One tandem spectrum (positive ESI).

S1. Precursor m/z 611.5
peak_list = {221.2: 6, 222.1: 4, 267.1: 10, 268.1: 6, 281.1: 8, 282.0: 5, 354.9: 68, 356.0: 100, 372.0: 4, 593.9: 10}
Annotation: Reads as inorganic or metal-containing ion. Estimated probability 0.65. It comes off at 209 s.

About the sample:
Species: Mus musculus
Instrument: LTQ-FT Thermo Scientific
Sample: genotype: wild type; treatment: fed normal chow diet; material: hepatocyte lipid droplets; method: phospholipid positive mode LC-MS, FT-ICR
Data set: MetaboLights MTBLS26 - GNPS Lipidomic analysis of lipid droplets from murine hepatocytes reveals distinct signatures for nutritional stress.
